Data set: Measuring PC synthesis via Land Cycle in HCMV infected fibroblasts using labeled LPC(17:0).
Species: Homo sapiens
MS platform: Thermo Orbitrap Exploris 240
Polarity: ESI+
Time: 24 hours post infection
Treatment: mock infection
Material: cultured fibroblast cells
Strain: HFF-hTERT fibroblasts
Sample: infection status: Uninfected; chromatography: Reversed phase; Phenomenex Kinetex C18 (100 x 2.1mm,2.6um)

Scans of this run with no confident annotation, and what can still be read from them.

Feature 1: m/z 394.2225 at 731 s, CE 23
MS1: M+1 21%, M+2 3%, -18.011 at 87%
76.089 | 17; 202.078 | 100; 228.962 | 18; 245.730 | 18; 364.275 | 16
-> Ranked ion formulas (unconfirmed): C21H32NO6+ 0.13.

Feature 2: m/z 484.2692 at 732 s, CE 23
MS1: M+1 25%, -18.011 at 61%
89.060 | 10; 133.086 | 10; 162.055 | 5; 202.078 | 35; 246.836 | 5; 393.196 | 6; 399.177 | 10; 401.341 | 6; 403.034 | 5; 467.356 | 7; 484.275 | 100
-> Ranked ion formulas (unconfirmed): C28H38NO6+ 0.55.

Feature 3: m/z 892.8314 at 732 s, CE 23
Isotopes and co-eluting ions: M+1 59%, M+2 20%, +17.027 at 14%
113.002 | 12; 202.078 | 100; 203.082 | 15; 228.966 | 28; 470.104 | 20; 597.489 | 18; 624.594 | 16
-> Best ion formula, uncertain: C56H110NO6+.

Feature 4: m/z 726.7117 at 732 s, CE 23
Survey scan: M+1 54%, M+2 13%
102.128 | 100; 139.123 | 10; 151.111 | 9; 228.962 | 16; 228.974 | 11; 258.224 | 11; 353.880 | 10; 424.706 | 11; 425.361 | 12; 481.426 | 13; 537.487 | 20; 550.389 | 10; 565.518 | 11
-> Best ion formula, uncertain: C49H92NO2+.

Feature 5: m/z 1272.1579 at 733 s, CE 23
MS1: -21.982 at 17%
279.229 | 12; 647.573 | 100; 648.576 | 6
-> Best ion formula, uncertain: C86H152NaO4+. Some main peaks are unassigned, so the spectrum may be mixed.

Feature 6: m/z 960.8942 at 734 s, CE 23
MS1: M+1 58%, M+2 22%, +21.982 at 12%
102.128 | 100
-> Best ion formula, uncertain: C61H118NO6+. Confidence 0.72.

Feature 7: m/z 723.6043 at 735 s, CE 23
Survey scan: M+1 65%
355.261 | 11 <C22H36NaO2+>; 356.264 | 1; 723.604 | 100 <precursor>
-> Probably CE 22:4, C49H80O2, as [M+Na]+. Another ion of the same compound would help confirm this. Confidence 0.71.

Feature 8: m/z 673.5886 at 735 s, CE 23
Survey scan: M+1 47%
305.245 | 20 <C18H34NaO2+>; 369.351 | 2 <C27H45+>; 673.588 | 100 <precursor>
-> Ion C45H78NaO2+, likely [M+Na]+ of C45H78O2; structure open. Class: Steroids and steroid derivatives. This scan alone may not settle the call. Confidence 0.76.

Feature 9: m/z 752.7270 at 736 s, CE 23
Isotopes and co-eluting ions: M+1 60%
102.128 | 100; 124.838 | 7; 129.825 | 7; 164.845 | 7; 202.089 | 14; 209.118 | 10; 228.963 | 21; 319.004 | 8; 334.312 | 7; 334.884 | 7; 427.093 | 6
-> Best ion formula, uncertain: C51H94NO2+. This scan alone may not settle the call. Confidence 0.75.

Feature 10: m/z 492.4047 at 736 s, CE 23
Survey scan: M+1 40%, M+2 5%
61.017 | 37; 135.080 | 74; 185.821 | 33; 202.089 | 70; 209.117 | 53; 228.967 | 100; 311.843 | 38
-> Best ion formula, uncertain: C30H54NO4+. This scan alone may not settle the call. Some main peaks are unassigned, so the spectrum may be mixed.

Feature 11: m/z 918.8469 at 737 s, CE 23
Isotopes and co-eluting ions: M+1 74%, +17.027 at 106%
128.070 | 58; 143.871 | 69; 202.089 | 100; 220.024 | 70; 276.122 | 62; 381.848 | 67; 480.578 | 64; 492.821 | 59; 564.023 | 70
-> Best ion formula, uncertain: C58H112NO6+. Some main peaks are unassigned, so the spectrum may be mixed.

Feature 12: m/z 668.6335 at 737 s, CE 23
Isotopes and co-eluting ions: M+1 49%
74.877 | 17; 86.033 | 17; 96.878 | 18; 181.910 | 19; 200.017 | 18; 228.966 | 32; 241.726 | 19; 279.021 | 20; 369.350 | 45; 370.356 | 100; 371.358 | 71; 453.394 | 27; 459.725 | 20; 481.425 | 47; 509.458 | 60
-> Best ion formula, uncertain: C45H82NO2+. Some main peaks are unassigned, so the spectrum may be mixed.

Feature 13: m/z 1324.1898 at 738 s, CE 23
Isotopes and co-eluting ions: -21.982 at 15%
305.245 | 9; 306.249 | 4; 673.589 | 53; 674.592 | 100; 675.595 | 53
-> Best ion formula, uncertain: C90H156NaO4+. Some main peaks are unassigned, so the spectrum may be mixed.

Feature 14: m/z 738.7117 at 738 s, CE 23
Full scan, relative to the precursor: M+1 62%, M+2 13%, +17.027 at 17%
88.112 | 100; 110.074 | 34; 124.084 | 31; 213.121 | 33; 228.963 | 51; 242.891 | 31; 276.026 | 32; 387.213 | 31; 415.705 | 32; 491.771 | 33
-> Best ion formula, uncertain: C50H92NO2+. Some main peaks are unassigned, so the spectrum may be mixed.

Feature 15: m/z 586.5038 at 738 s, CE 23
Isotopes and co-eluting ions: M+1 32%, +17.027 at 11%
76.031 | 18 <C6H4+•>; 89.060 | 50; 133.086 | 73; 176.078 | 21; 177.112 | 42; 198.236 | 19; 243.820 | 21; 397.331 | 100 <C24H45O4+>; 415.254 | 20; 425.363 | 60 <C26H49O4+>; 522.217 | 19; 540.344 | 21; 569.426 | 39
-> Best ion formula, uncertain: C34H68NO6+.

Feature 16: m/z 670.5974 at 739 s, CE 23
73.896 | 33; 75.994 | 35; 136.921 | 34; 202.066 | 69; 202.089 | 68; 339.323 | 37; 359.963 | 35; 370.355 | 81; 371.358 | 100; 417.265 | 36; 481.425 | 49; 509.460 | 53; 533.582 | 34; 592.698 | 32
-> Best ion formula, uncertain: C40H80NO6+. The spectrum may be mixed.
